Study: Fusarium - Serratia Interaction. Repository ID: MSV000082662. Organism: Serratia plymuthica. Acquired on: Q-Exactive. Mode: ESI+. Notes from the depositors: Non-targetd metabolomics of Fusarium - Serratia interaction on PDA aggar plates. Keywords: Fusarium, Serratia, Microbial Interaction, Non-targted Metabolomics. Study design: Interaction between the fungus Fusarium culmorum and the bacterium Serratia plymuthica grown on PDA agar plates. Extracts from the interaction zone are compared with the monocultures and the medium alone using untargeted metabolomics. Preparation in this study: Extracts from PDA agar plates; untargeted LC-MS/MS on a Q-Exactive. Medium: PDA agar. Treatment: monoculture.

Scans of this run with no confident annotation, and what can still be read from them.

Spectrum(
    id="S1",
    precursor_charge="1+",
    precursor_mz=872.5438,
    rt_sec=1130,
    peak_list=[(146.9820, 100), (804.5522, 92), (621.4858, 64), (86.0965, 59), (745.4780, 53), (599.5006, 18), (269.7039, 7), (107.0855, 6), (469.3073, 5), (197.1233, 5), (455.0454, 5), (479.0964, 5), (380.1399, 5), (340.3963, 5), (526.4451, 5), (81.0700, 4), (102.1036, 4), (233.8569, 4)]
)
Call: Fragments with one fitting formula: 107.0855 C8H11+, 86.0965 C5H12N+. Often a marker: 86.0965 (leucine or isoleucine immonium); isomers are possible.

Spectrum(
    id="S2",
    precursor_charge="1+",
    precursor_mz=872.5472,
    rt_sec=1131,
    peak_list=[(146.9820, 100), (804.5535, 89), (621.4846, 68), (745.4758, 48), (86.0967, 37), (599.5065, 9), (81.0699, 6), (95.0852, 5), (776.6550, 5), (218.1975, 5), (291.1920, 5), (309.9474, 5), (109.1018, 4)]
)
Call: Fragments with one fitting formula: 95.0852 C7H11+, 86.0967 C5H12N+, 81.0699 C6H9+. Often a marker: 86.0967 (leucine or isoleucine immonium); isomers are possible.

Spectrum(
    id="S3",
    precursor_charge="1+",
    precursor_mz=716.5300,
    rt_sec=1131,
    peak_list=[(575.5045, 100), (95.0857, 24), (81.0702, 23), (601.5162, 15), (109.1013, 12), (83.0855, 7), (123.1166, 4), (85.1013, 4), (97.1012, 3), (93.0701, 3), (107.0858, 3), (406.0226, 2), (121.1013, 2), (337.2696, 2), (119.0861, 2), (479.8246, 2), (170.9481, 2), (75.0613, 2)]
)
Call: Fragments with one fitting formula: 109.1013 C8H13+, 95.0857 C7H11+, 83.0855 C6H11+, 81.0702 C6H9+.

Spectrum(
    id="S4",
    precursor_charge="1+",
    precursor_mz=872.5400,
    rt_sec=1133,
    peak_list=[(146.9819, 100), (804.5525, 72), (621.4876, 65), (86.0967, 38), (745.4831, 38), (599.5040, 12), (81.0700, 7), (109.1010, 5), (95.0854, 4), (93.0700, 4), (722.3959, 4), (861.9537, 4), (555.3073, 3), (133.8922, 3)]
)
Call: Fragments with one fitting formula: 86.0967 C5H12N+, 81.0700 C6H9+. Often a marker: 86.0967 (leucine or isoleucine immonium); isomers are possible.

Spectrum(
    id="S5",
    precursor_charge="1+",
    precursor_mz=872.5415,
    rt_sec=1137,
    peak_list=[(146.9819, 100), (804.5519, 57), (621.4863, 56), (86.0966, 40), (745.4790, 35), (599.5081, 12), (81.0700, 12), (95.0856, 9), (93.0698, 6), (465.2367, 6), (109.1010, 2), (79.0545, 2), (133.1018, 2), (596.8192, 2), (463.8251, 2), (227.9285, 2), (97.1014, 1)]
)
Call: Fragments with one fitting formula: 95.0856 C7H11+, 93.0698 C7H9+, 86.0966 C5H12N+, 81.0700 C6H9+. Often a marker: 86.0966 (leucine or isoleucine immonium); isomers are possible.

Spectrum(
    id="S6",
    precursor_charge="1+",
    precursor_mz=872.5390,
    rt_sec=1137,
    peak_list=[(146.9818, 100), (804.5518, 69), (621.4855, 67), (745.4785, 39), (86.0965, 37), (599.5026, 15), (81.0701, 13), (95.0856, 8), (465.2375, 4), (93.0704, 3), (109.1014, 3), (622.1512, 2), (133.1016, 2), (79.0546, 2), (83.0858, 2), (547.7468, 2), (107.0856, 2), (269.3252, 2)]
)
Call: Fragments with one fitting formula: 95.0856 C7H11+, 86.0965 C5H12N+, 81.0701 C6H9+. Often a marker: 86.0965 (leucine or isoleucine immonium); isomers are possible.

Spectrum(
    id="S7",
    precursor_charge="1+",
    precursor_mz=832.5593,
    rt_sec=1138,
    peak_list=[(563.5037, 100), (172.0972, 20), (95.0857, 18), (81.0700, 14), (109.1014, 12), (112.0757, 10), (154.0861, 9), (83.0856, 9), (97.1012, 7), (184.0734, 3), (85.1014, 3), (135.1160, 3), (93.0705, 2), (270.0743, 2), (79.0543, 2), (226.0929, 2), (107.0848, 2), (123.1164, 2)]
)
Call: Fragments with one fitting formula: 109.1014 C8H13+, 97.1012 C7H13+, 95.0857 C7H11+, 83.0856 C6H11+, 81.0700 C6H9+.

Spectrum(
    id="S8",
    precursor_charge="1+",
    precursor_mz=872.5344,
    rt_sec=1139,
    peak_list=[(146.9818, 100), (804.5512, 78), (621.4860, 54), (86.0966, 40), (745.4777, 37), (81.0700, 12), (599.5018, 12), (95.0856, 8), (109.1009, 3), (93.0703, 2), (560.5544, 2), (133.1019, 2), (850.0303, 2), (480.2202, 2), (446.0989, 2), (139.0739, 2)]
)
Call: Fragments with one fitting formula: 95.0856 C7H11+, 86.0966 C5H12N+, 81.0700 C6H9+. Often a marker: 86.0966 (leucine or isoleucine immonium); isomers are possible.

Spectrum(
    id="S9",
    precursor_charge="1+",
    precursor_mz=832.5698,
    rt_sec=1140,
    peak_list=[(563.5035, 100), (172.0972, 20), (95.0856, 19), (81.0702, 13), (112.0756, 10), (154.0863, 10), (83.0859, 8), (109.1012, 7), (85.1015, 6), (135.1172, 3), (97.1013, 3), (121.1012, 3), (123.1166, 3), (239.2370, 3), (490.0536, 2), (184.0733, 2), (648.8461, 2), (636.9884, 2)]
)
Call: Tentative composition C44H83NO11P+. (p = 0.57).
Assigned peaks: 563.5035 C36H67O4+; 172.0972 C8H14NO3+; 154.0863 C8H12NO2+; 112.0756 C6H10NO+; 109.1012 C8H13+; 95.0856 C7H11+; 85.1015 C6H13+; 83.0859 C6H11+; 81.0702 C6H9+

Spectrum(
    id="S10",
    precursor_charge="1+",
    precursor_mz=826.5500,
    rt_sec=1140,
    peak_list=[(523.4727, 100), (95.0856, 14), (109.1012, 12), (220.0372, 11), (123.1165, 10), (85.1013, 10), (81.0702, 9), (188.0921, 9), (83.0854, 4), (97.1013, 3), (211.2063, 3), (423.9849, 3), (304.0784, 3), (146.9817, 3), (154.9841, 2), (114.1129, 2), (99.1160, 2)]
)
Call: [M+NH4]+ of C41H77O13P; a weak lead is CCCCCCCCCCCCCC(=O)OCC(COP(=O)(O)OCC(COC(=O)CCO)OC(=O)CCC)OC(=O)CCCCCCCCCCCCC or something close to it. (p = 0.52).
Assigned peaks: 523.4727 C33H63O4+; 220.0372 C7H11NO5P+; 188.0921 C8H14NO4+; 123.1165 C9H15+; 109.1012 C8H13+; 95.0856 C7H11+; 85.1013 C6H13+; 83.0854 C6H11+; 81.0702 C6H9+

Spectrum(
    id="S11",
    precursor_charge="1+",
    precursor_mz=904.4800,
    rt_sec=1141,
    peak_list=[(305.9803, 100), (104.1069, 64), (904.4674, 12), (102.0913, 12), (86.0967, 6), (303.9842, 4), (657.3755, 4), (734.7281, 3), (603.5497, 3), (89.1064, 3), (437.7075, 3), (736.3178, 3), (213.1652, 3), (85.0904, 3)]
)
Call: Fragments with one fitting formula: 104.1069 C5H14NO+, 86.0967 C5H12N+. Often a marker: 104.1069 (choline); isomers are possible.

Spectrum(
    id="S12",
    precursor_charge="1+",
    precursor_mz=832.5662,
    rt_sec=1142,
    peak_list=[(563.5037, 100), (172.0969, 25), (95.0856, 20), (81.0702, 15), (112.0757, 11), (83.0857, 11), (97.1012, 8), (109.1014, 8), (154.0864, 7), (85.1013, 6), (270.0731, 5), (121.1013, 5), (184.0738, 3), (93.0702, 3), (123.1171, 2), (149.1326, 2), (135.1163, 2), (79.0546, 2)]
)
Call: Tentative composition C44H83NO11P+. (p = 0.57).
Assigned peaks: 563.5037 C36H67O4+; 270.0731 C8H17NO7P+; 172.0969 C8H14NO3+; 154.0864 C8H12NO2+; 121.1013 C9H13+; 112.0757 C6H10NO+; 109.1014 C8H13+; 97.1012 C7H13+; 95.0856 C7H11+; 85.1013 C6H13+; 83.0857 C6H11+; 81.0702 C6H9+

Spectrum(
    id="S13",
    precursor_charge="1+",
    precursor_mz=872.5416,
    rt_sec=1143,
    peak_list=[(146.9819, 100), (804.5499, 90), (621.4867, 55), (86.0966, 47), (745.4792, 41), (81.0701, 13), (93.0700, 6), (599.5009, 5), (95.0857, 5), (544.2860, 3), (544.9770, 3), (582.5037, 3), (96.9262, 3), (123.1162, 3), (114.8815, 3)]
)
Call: Fragments with one fitting formula: 93.0700 C7H9+, 86.0966 C5H12N+, 81.0701 C6H9+. Often a marker: 86.0966 (leucine or isoleucine immonium); isomers are possible.

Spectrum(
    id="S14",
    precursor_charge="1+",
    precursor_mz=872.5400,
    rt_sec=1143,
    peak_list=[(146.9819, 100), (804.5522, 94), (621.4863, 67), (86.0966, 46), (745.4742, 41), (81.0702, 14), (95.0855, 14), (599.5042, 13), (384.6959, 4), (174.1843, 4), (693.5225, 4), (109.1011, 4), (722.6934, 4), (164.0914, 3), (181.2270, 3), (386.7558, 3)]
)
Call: Fragments with one fitting formula: 95.0855 C7H11+, 86.0966 C5H12N+, 81.0702 C6H9+. Often a marker: 86.0966 (leucine or isoleucine immonium); isomers are possible.

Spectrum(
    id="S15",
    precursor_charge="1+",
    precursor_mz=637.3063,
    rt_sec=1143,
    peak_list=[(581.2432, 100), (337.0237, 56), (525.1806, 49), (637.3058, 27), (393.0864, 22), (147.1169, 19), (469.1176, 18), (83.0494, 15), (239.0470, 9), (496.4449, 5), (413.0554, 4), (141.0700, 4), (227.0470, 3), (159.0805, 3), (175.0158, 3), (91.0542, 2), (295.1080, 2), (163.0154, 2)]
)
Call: Tentatively CC(C)(C)c1ccc(OP2(=O)OCC3(CO2)COP(=O)(Oc2ccc(C(C)(C)C)cc2C(C)(C)C)OC3)c(C(C)(C)C)c1 (C33H50O8P2, [M+H]+). (p = 0.65).
Possible structures for C33H50O8P2 [M+H]+ (probability): CC(C)(C)c1ccc(OP2(=O)OCC3(CO2)COP(=O)(Oc2ccc(C(C)(C)C)cc2C(C)(C)C)OC3)c(C(C)(C)C)c1, p=0.65; something else, p=0.35
Assigned peaks: 637.3058 C33H51O8P2+ (precursor); 581.2432 C29H43O8P2+ (C4H8 lost); 525.1806 C25H35O8P2+; 469.1176 C21H27O8P2+; 413.0554 C17H19O8P2+; 393.0864 C15H23O8P2+; 337.0237 C11H15O8P2+; 239.0470 C11H12O4P+; 147.1169 C11H15+; 83.0494 C5H7O+

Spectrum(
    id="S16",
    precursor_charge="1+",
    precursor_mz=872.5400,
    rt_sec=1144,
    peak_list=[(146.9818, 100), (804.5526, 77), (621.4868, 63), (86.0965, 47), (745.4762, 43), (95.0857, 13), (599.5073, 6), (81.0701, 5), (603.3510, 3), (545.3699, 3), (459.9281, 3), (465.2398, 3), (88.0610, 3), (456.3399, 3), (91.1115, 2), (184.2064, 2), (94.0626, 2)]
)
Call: Fragments with one fitting formula: 95.0857 C7H11+, 86.0965 C5H12N+, 81.0701 C6H9+. Often a marker: 86.0965 (leucine or isoleucine immonium); isomers are possible.

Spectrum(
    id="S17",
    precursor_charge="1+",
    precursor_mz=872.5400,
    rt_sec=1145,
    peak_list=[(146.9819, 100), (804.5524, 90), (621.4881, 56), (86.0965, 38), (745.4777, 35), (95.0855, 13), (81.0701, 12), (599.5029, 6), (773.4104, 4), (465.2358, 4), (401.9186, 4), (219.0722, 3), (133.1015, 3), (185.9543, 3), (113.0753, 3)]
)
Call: Fragments with one fitting formula: 95.0855 C7H11+, 86.0965 C5H12N+, 81.0701 C6H9+. Often a marker: 86.0965 (leucine or isoleucine immonium); isomers are possible.

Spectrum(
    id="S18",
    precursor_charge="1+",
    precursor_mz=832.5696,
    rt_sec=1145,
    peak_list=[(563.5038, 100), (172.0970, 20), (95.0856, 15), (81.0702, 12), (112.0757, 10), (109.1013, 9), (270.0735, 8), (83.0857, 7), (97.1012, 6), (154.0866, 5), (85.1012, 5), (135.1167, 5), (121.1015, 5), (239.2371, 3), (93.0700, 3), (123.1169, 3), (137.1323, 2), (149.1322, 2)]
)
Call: Tentative composition C44H83NO11P+. (p = 0.57).
Assigned peaks: 563.5038 C36H67O4+; 270.0735 C8H17NO7P+; 172.0970 C8H14NO3+; 154.0866 C8H12NO2+; 135.1167 C10H15+; 121.1015 C9H13+; 112.0757 C6H10NO+; 109.1013 C8H13+; 97.1012 C7H13+; 95.0856 C7H11+; 85.1012 C6H13+; 83.0857 C6H11+; 81.0702 C6H9+

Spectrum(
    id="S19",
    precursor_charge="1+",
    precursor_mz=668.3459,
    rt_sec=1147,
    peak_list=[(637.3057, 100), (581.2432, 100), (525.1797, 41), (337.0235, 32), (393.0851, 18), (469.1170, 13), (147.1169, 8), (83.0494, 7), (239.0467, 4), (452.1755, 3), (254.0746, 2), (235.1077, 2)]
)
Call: Neutral losses: CH5N to 637.3057. Fragments with one fitting formula: 147.1169 C11H15+.

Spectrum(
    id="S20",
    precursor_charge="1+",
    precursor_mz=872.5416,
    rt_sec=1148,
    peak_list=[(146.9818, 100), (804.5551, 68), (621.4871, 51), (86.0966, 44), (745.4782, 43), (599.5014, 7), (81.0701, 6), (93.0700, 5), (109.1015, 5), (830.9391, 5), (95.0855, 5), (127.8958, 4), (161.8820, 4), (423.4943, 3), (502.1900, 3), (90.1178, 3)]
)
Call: Fragments with one fitting formula: 93.0700 C7H9+, 86.0966 C5H12N+, 81.0701 C6H9+. Often a marker: 86.0966 (leucine or isoleucine immonium); isomers are possible.

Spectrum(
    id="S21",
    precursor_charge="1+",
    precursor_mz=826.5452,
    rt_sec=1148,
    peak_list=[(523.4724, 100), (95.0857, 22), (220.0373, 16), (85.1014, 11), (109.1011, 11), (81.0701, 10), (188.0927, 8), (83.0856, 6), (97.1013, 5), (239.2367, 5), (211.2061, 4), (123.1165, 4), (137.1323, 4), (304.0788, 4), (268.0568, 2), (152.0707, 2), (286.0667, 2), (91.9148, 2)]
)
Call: [M+NH4]+ of C41H77O13P; a weak lead is CCCCCCCCCCCCCC(=O)OCC(COP(=O)(O)OCC(COC(=O)CCO)OC(=O)CCC)OC(=O)CCCCCCCCCCCCC or something close to it. (p = 0.52).
Assigned peaks: 523.4724 C33H63O4+; 239.2367 C16H31O+; 220.0373 C7H11NO5P+; 211.2061 C14H27O+; 188.0927 C8H14NO4+; 137.1323 C10H17+; 123.1165 C9H15+; 109.1011 C8H13+; 97.1013 C7H13+; 95.0857 C7H11+; 85.1014 C6H13+; 83.0856 C6H11+; 81.0701 C6H9+

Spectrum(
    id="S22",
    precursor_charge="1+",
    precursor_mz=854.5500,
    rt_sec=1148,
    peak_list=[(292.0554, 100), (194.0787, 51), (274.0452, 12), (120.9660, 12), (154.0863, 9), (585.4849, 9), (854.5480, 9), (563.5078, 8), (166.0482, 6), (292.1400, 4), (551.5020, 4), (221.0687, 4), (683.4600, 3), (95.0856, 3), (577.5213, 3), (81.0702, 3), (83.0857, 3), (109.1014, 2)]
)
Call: Tentative composition C44H82NNaO11P+. (p = 0.58).
Assigned peaks: 854.5480 C44H82NNaO11P+ (precursor); 292.0554 C8H16NNaO7P+; 274.0452 C8H14NNaO6P+; 194.0787 C8H13NNaO3+; 166.0482 C6H9NNaO3+; 154.0863 C8H12NO2+

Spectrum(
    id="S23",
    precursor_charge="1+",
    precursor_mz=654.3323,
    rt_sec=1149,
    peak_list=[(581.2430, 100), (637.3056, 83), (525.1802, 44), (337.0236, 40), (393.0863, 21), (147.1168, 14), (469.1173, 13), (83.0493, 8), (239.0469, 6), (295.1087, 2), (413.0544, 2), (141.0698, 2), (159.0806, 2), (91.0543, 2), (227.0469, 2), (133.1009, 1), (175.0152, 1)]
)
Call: Tentatively CC(C)(C)c1ccc(OP2(=O)OCC3(CO2)COP(=O)(Oc2ccc(C(C)(C)C)cc2C(C)(C)C)OC3)c(C(C)(C)C)c1 (C33H50O8P2, [M+NH4]+). (p = 0.66).
Possible structures for C33H50O8P2 [M+NH4]+ (probability): CC(C)(C)c1ccc(OP2(=O)OCC3(CO2)COP(=O)(Oc2ccc(C(C)(C)C)cc2C(C)(C)C)OC3)c(C(C)(C)C)c1, p=0.66; something else, p=0.34
Assigned peaks: 637.3056 C33H51O8P2+ (NH3 lost); 581.2430 C29H43O8P2+ (C4H11N lost); 525.1802 C25H35O8P2+; 469.1173 C21H27O8P2+; 393.0863 C15H23O8P2+; 337.0236 C11H15O8P2+; 239.0469 C11H12O4P+; 147.1168 C11H15+; 83.0493 C5H7O+

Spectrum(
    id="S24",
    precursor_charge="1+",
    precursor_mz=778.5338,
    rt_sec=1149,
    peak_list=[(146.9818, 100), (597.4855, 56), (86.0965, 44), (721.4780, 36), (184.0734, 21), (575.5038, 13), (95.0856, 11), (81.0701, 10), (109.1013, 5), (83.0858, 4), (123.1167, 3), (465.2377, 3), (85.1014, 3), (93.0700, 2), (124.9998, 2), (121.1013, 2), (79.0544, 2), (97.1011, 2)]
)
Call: Tentative composition C42H78NNaO8P+. (p = 0.59).
Assigned peaks: 721.4780 C39H71NaO8P+ (C3H7N lost); 146.9818 C2H5NaO4P+; 109.1013 C8H13+; 95.0856 C7H11+; 86.0965 C5H12N+; 81.0701 C6H9+

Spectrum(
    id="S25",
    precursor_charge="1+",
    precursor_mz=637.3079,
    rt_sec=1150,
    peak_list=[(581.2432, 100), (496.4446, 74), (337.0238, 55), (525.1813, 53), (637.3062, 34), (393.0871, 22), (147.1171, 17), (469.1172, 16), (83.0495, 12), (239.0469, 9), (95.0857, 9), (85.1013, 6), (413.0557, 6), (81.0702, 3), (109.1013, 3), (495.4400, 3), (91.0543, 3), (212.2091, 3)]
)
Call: Tentatively CC(C)(C)c1ccc(OP2(=O)OCC3(CO2)COP(=O)(Oc2ccc(C(C)(C)C)cc2C(C)(C)C)OC3)c(C(C)(C)C)c1 (C33H50O8P2, [M+H]+). (p = 0.62).
Possible structures for C33H50O8P2 [M+H]+ (probability): CC(C)(C)c1ccc(OP2(=O)OCC3(CO2)COP(=O)(Oc2ccc(C(C)(C)C)cc2C(C)(C)C)OC3)c(C(C)(C)C)c1, p=0.62; something else, p=0.38
Assigned peaks: 637.3062 C33H51O8P2+ (precursor); 581.2432 C29H43O8P2+ (C4H8 lost); 525.1813 C25H35O8P2+; 469.1172 C21H27O8P2+; 413.0557 C17H19O8P2+; 393.0871 C15H23O8P2+; 337.0238 C11H15O8P2+; 239.0469 C11H12O4P+; 147.1171 C11H15+; 95.0857 C7H11+; 85.1013 C6H13+; 83.0495 C5H7O+
